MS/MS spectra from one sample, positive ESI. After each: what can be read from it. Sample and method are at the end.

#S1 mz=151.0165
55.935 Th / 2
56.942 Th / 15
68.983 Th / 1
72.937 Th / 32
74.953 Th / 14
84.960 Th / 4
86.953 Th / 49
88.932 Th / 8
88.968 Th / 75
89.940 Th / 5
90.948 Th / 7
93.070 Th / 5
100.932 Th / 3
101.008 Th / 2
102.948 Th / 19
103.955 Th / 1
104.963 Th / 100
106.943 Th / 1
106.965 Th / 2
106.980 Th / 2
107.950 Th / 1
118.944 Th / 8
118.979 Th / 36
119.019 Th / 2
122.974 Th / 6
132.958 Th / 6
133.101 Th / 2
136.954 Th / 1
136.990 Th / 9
Reads as inorganic or metal-containing ion. The spectrum may be mixed. Retention 9.0 min. Collision energy 32.

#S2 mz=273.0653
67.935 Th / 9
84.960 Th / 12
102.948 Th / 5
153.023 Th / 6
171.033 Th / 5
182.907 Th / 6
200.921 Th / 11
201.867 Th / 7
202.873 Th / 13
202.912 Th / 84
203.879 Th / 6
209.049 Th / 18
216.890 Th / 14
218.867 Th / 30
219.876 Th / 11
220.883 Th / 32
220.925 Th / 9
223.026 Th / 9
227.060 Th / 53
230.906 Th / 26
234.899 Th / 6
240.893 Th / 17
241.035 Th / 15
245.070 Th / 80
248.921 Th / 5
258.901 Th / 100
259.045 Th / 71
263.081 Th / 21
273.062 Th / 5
Neutral losses: CO to 245.070, CH2O2 to 227.060. The spectrum may be mixed. Retention 9.1 min. Collision energy 32.

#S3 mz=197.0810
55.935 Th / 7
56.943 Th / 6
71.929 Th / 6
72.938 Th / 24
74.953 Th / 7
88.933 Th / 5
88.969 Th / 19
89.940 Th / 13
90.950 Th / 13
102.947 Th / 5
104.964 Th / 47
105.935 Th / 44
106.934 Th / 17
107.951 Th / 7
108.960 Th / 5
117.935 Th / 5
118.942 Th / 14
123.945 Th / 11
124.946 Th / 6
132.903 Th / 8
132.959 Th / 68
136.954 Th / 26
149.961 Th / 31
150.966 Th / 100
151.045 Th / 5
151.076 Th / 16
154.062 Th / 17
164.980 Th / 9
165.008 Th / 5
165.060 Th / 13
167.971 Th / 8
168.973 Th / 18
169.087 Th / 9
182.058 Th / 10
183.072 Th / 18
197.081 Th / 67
C10H13O4+; most likely C10H12O4 as [M+H]+. No structure assigned. Some main peaks are unassigned, so the spectrum may be mixed. The spectrum may be mixed. Retention 8.9 min. Collision energy 32.

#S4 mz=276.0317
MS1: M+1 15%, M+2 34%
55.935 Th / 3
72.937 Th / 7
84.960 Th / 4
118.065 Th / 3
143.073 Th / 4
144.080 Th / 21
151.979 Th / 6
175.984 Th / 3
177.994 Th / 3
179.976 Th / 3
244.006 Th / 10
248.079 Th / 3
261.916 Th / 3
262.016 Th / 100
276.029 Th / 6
Not annotated. Retention 9.0 min. Collision energy 32.

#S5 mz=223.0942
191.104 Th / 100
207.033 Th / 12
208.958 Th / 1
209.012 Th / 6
Tentative composition C10H16NaO4+. The spectrum may be mixed. Retention 9.0 min. Collision energy 32.

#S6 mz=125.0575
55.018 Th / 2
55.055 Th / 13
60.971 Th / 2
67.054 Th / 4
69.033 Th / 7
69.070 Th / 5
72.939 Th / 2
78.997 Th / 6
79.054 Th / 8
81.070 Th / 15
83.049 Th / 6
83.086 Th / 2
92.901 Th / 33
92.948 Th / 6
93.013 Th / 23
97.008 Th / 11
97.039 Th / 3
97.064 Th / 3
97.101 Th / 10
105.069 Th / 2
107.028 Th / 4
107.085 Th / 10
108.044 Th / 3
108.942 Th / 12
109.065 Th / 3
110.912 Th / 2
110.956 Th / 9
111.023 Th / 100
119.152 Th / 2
By mass alone: 83.049 C5H7O+, 79.054 C6H7+, 69.033 C4H5O+, 55.055 C4H7+. The spectrum may be mixed. Retention 9.1 min. Collision energy 32.

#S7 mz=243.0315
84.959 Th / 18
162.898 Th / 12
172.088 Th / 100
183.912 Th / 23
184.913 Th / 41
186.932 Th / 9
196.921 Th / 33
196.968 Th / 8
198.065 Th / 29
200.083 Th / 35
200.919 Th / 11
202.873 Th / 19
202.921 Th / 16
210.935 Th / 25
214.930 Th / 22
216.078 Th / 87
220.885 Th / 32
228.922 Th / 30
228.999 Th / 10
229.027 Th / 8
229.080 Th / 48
Reads as inorganic or metal-containing ion. The spectrum may be mixed. Retention 9.1 min. Collision energy 32.

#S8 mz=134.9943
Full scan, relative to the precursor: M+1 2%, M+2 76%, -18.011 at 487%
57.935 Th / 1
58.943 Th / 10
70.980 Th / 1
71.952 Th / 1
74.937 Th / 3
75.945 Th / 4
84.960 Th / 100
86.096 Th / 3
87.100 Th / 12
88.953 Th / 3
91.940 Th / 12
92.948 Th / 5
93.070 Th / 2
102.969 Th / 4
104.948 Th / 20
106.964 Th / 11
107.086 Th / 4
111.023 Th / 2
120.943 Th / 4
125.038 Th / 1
Reads as inorganic or metal-containing ion. Retention 9.2 min. Collision energy 32.

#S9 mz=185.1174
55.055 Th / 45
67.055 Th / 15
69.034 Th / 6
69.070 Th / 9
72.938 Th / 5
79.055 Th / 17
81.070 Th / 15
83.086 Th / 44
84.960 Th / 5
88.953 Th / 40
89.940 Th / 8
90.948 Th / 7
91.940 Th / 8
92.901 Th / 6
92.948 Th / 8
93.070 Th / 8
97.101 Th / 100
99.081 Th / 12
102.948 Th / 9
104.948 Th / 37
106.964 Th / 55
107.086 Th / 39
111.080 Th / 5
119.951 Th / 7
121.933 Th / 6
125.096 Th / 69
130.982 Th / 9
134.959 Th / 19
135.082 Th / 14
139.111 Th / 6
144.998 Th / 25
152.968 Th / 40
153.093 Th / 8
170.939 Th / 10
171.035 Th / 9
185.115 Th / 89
Neutral losses: C2H4O2 to 125.096. By mass alone: 125.096 C8H13O+, 107.086 C8H11+, 99.081 C6H11O+, 97.101 C7H13+, 93.070 C7H9+, 83.086 C6H11+, 81.070 C6H9+, 79.055 C6H7+, 69.070 C5H9+, 69.034 C4H5O+, 67.055 C5H7+, 55.055 C4H7+. The spectrum may be mixed. Retention 9.1 min. Collision energy 32.

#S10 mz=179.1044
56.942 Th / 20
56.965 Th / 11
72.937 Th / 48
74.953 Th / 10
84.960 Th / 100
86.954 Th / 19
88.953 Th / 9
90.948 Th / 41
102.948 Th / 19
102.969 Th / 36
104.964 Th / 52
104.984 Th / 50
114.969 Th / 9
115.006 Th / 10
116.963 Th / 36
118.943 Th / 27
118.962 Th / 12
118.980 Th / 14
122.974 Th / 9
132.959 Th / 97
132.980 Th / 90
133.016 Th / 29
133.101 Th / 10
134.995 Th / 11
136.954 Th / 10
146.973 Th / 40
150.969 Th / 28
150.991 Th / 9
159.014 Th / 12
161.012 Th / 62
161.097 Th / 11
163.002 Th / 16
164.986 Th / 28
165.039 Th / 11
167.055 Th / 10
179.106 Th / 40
Tentative composition C9H16NaO2+. This ion alone may not settle the call. Some main peaks are unassigned, so the spectrum may be mixed. The spectrum may be mixed. Retention 9.1 min. Collision energy 32.

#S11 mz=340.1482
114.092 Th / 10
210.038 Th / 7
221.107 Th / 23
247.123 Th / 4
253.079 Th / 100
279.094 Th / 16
[M+H]+ of C19H21N3OS; best candidate, uncertain: Quetiapine Hydroxy Impurity, OCCN1CCN(C2=Nc3ccccc3Sc3ccccc32)CC1. The spectrum may be mixed. Retention 9.0 min. Collision energy 32.
Annotated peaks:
279.094 = C17H15N2S+ (C2H7NO lost)
253.079 = C15H13N2S+ (C4H9NO lost)
221.107 = C15H13N2+
210.038 = C13H8NS+
114.092 = C6H12NO+
Ranked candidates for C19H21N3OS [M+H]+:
Quetiapine Hydroxy Impurity, OCCN1CCN(C2=Nc3ccccc3Sc3ccccc32)CC1 (0.70)
[CH2-][S+]1C2=C(C=C=C2)C(N2CCN(CCO)CC2)=Nc2ccccc21 (in silico) (0.03)
not listed (0.27)

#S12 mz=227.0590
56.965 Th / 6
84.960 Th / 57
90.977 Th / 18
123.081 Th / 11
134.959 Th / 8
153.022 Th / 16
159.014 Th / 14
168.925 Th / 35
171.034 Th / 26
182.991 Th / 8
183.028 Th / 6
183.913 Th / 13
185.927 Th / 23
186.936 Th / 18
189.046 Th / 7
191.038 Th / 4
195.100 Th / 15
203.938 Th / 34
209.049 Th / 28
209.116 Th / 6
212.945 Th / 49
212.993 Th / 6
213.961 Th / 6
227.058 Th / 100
Neutral losses: H2O to 209.049. By mass alone: 123.081 C8H11O+. The spectrum may be mixed. Retention 9.1 min. Collision energy 32.

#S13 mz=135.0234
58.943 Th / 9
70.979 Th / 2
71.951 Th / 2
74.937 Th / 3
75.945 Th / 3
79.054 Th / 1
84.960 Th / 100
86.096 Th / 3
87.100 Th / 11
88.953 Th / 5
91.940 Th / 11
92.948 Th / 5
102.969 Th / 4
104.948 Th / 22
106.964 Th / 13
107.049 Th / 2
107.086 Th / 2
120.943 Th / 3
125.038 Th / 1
Reads as inorganic or metal-containing ion. The spectrum may be mixed. Retention 9.1 min. Collision energy 32.

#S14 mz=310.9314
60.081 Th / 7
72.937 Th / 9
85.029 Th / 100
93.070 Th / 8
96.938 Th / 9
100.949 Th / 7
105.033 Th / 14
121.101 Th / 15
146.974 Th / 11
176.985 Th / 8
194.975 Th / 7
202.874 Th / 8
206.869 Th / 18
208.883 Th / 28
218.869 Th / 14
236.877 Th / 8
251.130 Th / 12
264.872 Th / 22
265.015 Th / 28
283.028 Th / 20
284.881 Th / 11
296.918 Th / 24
Reads as inorganic or metal-containing ion. The spectrum may be mixed. Retention 9.0 min. Collision energy 32.

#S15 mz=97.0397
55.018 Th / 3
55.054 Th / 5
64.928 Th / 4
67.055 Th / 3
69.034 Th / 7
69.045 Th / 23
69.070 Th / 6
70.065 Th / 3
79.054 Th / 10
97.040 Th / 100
C4H5N2O+; most likely C4H4N2O as [M+H]+. No structure assigned. The spectrum may be mixed. Retention 9.0 min. Collision energy 32.

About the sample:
Sample origin: Homo sapiens
Mass spectrometer: Thermo Q Exactive HF-X Orbitrap
Run type: standard
Material: NIST SRM 1950 blood plasma
Run details: chromatography: Reversed phase; Acquity UPLC HSS T3 C18 (100 x 2.1mm, 1.8um)
Title: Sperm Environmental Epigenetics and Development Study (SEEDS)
